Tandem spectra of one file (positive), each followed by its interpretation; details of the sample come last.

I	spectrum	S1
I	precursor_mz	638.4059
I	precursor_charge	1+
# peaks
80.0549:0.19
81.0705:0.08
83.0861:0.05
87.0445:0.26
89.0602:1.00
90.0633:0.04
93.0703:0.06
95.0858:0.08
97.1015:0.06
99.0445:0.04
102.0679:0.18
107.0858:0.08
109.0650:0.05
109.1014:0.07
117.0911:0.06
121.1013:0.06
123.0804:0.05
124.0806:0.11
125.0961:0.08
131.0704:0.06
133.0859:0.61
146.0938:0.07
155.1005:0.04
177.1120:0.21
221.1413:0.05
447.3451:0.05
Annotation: Small ions: 133.0859 C6H13O3+, 131.0704 C6H11O3+, 125.0961 C8H13O+, 123.0804 C8H11O+, 121.1013 C9H13+, 117.0911 C6H13O2+, 109.1014 C8H13+, 109.0650 C7H9O+, 107.0858 C8H11+, 97.1015 C7H13+, 95.0858 C7H11+, 93.0703 C7H9+, 89.0602 C4H9O2+, 87.0445 C4H7O2+, 83.0861 C6H11+, 81.0705 C6H9+. tR 5.0 min.

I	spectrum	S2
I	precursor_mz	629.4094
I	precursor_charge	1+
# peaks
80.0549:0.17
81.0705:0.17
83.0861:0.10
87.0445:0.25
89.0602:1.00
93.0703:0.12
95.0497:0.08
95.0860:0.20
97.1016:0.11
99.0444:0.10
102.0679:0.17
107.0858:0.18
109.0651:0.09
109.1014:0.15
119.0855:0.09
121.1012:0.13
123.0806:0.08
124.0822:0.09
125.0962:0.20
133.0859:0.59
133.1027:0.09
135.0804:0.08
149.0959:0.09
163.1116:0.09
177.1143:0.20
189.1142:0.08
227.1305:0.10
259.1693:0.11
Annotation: Small ions: 163.1116 C11H15O+, 149.0959 C10H13O+, 135.0804 C9H11O+, 133.0859 C6H13O3+, 125.0962 C8H13O+, 123.0806 C8H11O+, 121.1012 C9H13+, 119.0855 C9H11+, 109.1014 C8H13+, 109.0651 C7H9O+, 107.0858 C8H11+, 99.0444 C5H7O2+, 97.1016 C7H13+, 95.0860 C7H11+, 95.0497 C6H7O+, 93.0703 C7H9+, 89.0602 C4H9O2+, 87.0445 C4H7O2+, 83.0861 C6H11+, 81.0705 C6H9+. tR 5.0 min.

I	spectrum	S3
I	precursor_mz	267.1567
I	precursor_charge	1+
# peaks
81.0704:0.17 [C6H9+]
83.0860:0.08 [C6H11+]
85.0661:0.07
93.0703:0.10 [C7H9+]
95.0506:0.07
95.0859:0.23 [C7H11+]
97.0651:0.08 [C6H9O+]
97.1015:0.07 [C7H13+]
98.9846:0.11
99.0808:0.20 [C6H11O+]
107.0858:0.13 [C8H11+]
109.1014:0.14 [C8H13+]
119.0856:0.11 [C9H11+]
121.1014:0.12 [C9H13+]
123.1169:0.07 [C9H15+]
125.0961:0.07 [C8H13O+]
133.1011:0.11 [C10H13+]
135.1168:0.14 [C10H15+]
137.0960:0.07 [C9H13O+]
141.0909:0.10 [C8H13O2+]
147.1167:0.09 [C11H15+]
209.1199:0.07
215.1793:0.07
233.1937:0.07
239.2001:0.12
249.1852:0.08
251.2004:0.26
267.1564:1.00 [C13H24NaO4+ (precursor)]
Annotation: Composition C13H24NaO4+; not identified further. Another ion of the same compound would help confirm this. tR 5.2 min.

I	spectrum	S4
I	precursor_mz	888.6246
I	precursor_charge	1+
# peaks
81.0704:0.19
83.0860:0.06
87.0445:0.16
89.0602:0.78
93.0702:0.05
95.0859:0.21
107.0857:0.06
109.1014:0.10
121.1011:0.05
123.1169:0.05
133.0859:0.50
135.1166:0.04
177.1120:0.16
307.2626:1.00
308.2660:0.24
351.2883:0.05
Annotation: Small ions: 133.0859 C6H13O3+, 123.1169 C9H15+, 121.1011 C9H13+, 109.1014 C8H13+, 107.0857 C8H11+, 95.0859 C7H11+, 89.0602 C4H9O2+, 87.0445 C4H7O2+, 83.0860 C6H11+, 81.0704 C6H9+. tR 5.3 min.

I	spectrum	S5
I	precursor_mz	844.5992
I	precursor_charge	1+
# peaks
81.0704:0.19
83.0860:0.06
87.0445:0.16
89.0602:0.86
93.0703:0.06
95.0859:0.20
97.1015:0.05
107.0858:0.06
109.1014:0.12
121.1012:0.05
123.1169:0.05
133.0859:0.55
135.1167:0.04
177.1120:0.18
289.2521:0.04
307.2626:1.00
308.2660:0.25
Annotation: Small ions: 133.0859 C6H13O3+, 123.1169 C9H15+, 121.1012 C9H13+, 109.1014 C8H13+, 107.0858 C8H11+, 97.1015 C7H13+, 95.0859 C7H11+, 93.0703 C7H9+, 89.0602 C4H9O2+, 87.0445 C4H7O2+, 83.0860 C6H11+, 81.0704 C6H9+. tR 5.3 min.

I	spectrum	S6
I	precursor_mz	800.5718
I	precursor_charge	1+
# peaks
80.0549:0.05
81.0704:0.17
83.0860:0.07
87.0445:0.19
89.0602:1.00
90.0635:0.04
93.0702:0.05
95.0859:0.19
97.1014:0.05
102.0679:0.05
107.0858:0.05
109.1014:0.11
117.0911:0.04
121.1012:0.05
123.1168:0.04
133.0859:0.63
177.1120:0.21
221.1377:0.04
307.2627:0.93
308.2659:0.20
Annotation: Small ions: 133.0859 C6H13O3+, 121.1012 C9H13+, 109.1014 C8H13+, 107.0858 C8H11+, 97.1014 C7H13+, 95.0859 C7H11+, 93.0702 C7H9+, 89.0602 C4H9O2+, 87.0445 C4H7O2+, 83.0860 C6H11+, 81.0704 C6H9+. tR 5.3 min.

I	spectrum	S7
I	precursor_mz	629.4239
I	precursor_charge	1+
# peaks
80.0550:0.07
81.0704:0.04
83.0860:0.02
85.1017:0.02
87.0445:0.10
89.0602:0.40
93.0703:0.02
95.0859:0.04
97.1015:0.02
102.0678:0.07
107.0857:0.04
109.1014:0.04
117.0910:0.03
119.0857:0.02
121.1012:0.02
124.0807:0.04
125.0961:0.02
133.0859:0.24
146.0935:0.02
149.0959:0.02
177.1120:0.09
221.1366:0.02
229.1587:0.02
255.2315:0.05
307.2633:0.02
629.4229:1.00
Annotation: Candidate ion formulas, none certain: C34H61O10+ (score 0.39, explains 90%). Small ions: 133.0859 C6H13O3+, 121.1012 C9H13+, 117.0910 C6H13O2+, 109.1014 C8H13+, 107.0857 C8H11+, 95.0859 C7H11+, 89.0602 C4H9O2+, 87.0445 C4H7O2+, 83.0860 C6H11+, 81.0704 C6H9+. tR 5.3 min.

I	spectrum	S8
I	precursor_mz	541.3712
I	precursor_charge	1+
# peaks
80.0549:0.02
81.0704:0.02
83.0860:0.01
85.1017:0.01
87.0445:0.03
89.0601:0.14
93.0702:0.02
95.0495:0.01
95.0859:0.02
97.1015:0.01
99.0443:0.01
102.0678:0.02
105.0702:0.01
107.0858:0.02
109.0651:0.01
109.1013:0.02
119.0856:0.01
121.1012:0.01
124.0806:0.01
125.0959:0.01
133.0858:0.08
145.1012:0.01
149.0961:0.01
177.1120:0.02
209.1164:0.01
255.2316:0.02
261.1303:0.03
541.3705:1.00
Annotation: Candidate ion formulas, none certain: C30H53O8+ (score 0.17, explains 90%); C28H54NaO8+ (score 0.10, explains 95%). Small ions: 149.0961 C10H13O+, 145.1012 C11H13+, 133.0858 C6H13O3+, 125.0959 C8H13O+, 121.1012 C9H13+, 119.0856 C9H11+, 109.1013 C8H13+, 109.0651 C7H9O+, 107.0858 C8H11+, 105.0702 C8H9+, 99.0443 C5H7O2+, 97.1015 C7H13+, 95.0859 C7H11+, 95.0495 C6H7O+, 93.0702 C7H9+, 89.0601 C4H9O2+, 87.0445 C4H7O2+, 85.1017 C6H13+, 83.0860 C6H11+, 81.0704 C6H9+. tR 5.3 min.

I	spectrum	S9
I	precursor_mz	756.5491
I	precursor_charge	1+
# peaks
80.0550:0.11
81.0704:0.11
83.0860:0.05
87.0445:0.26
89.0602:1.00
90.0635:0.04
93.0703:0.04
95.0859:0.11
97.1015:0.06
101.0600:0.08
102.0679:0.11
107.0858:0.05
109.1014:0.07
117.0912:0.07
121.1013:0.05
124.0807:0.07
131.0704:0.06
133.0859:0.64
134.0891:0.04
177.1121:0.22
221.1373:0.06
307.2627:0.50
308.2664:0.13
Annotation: Small ions: 133.0859 C6H13O3+, 131.0704 C6H11O3+, 117.0912 C6H13O2+, 109.1014 C8H13+, 107.0858 C8H11+, 101.0600 C5H9O2+, 97.1015 C7H13+, 95.0859 C7H11+, 89.0602 C4H9O2+, 87.0445 C4H7O2+, 83.0860 C6H11+, 81.0704 C6H9+. tR 5.3 min.

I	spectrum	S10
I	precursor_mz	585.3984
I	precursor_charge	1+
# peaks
80.0550:0.06
81.0704:0.03 [C6H9+]
83.0861:0.02 [C6H11+]
85.1017:0.02 [C6H13+]
87.0445:0.07 [C4H7O2+]
89.0602:0.35 [C4H9O2+]
90.0635:0.02
93.0703:0.02 [C7H9+]
95.0859:0.03 [C7H11+]
97.1017:0.02 [C7H13+]
102.0678:0.05
107.0858:0.02 [C8H11+]
109.1013:0.02 [C8H13+]
117.0911:0.01 [C6H13O2+]
119.0855:0.01 [C9H11+]
121.1010:0.02 [C9H13+]
124.0806:0.03
125.0961:0.02 [C8H13O+]
133.0859:0.19 [C6H13O3+]
177.1120:0.06 [C8H17O4+]
242.2840:0.04
255.2315:0.07 [C16H31O2+]
305.1567:0.02 [C12H26NaO7+]
307.2619:0.01 [C18H36NaO2+]
447.3451:0.01 [C26H48NaO4+]
585.3967:1.00 [C30H58NaO9+ (precursor)]
Annotation: Best ion formula, uncertain: C30H58NaO9+. The call may need more than this one scan. tR 5.3 min.
Chance of each structure for C30H58O9 [M+Na]+: CCCCCCCCCCCCCCCCCC(=O)OCCOCCOCCOCCOCCOCC(=O)O: 29%; not listed: 71%

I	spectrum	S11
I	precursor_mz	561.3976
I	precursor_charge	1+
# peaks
80.0549:0.01
81.0704:0.01 [C6H9+]
83.0869:0.01
85.1017:0.01 [C6H13+]
87.0445:0.02 [C4H7O2+]
89.0602:0.11 [C4H9O2+]
90.0635:0.01
93.0704:0.01 [C7H9+]
95.0859:0.01 [C7H11+]
97.1016:0.01 [C7H13+]
102.0679:0.02
107.0857:0.01 [C8H11+]
109.1025:0.01
117.0913:0.01 [C6H13O2+]
121.1016:0.01 [C9H13+]
124.0810:0.01
125.0960:0.01 [C8H13O+]
133.0859:0.06 [C6H13O3+]
177.1120:0.02 [C8H17O4+]
561.3970:1.00 [C28H58NaO9+ (precursor)]
Annotation: [M+Na]+ of C28H58O9; a weak lead is Octaethylene glycol monododecyl ether, CCCCCCCCCCCCOCCOCCOCCOCCOCCOCCOCCOCCO or something close to it. Another ion of the same compound would help confirm this. tR 5.5 min.

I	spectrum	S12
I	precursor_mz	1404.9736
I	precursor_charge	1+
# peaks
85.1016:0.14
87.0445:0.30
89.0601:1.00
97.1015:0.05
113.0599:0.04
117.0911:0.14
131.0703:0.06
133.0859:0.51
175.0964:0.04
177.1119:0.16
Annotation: Small ions: 133.0859 C6H13O3+, 131.0703 C6H11O3+, 117.0911 C6H13O2+, 97.1015 C7H13+, 89.0601 C4H9O2+, 87.0445 C4H7O2+, 85.1016 C6H13+. tR 5.9 min.

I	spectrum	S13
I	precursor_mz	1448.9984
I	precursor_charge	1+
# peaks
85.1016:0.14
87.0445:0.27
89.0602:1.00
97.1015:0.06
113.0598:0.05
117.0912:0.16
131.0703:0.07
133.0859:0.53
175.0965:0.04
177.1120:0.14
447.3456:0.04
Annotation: Small ions: 133.0859 C6H13O3+, 131.0703 C6H11O3+, 117.0912 C6H13O2+, 97.1015 C7H13+, 89.0602 C4H9O2+, 87.0445 C4H7O2+, 85.1016 C6H13+. tR 5.9 min.

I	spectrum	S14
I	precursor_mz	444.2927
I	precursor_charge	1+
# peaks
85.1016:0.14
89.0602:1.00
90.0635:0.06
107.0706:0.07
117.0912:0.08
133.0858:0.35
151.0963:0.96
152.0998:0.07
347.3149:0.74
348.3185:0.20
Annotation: Candidate ion formulas, none certain: C21H43NNaO7+ (score 0.13, explains 80%). Small ions: 133.0858 C6H13O3+, 117.0912 C6H13O2+, 107.0706 C4H11O3+, 89.0602 C4H9O2+, 85.1016 C6H13+. tR 5.9 min.

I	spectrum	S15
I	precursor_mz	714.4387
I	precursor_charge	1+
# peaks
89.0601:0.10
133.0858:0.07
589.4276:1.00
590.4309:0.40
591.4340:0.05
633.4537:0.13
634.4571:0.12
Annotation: Small ions: 133.0858 C6H13O3+, 89.0601 C4H9O2+. tR 6.1 min.

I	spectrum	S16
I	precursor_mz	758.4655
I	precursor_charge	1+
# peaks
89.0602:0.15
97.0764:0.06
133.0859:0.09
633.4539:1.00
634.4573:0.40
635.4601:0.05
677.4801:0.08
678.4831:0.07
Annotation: Small ions: 133.0859 C6H13O3+, 97.0764 C5H9N2+, 89.0602 C4H9O2+. tR 6.1 min.

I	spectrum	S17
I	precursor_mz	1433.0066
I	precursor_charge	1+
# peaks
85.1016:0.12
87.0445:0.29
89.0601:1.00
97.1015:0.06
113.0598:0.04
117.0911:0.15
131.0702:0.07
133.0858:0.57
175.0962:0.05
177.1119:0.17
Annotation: Small ions: 133.0858 C6H13O3+, 131.0702 C6H11O3+, 117.0911 C6H13O2+, 97.1015 C7H13+, 89.0601 C4H9O2+, 87.0445 C4H7O2+, 85.1016 C6H13+. tR 6.2 min.

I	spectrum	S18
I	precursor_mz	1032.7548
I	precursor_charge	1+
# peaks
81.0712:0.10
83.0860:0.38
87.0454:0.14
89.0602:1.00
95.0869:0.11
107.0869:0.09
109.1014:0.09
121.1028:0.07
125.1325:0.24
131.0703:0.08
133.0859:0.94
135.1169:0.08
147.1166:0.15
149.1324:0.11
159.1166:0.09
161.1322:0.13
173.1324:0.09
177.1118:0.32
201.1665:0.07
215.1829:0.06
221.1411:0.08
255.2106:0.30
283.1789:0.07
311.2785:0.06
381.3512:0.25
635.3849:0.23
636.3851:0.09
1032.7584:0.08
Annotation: Small ions: 173.1324 C13H17+, 161.1322 C12H17+, 159.1166 C12H15+, 149.1324 C11H17+, 147.1166 C11H15+, 135.1169 C10H15+, 133.0859 C6H13O3+, 131.0703 C6H11O3+, 125.1325 C9H17+, 109.1014 C8H13+, 89.0602 C4H9O2+, 83.0860 C6H11+. tR 7.0 min.

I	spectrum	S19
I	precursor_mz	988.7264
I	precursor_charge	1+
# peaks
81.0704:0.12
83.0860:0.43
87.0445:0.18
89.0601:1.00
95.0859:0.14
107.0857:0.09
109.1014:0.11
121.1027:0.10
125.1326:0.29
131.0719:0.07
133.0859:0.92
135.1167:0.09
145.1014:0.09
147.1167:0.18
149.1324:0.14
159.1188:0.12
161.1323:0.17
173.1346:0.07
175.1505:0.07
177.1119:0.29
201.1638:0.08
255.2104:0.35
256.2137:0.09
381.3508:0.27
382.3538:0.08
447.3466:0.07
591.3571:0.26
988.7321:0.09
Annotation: Small ions: 161.1323 C12H17+, 149.1324 C11H17+, 147.1167 C11H15+, 145.1014 C11H13+, 135.1167 C10H15+, 133.0859 C6H13O3+, 125.1326 C9H17+, 109.1014 C8H13+, 107.0857 C8H11+, 95.0859 C7H11+, 89.0601 C4H9O2+, 87.0445 C4H7O2+, 83.0860 C6H11+, 81.0704 C6H9+. tR 7.0 min.

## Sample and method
Species: Homo sapiens
Instrument: Q Exactive
Preparation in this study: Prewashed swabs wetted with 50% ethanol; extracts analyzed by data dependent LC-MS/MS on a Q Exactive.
Extract: 50% ethanol swab
Material: skin and surface swab
Study: Wide MS Course Group 1 Person 1.1 through 1.4
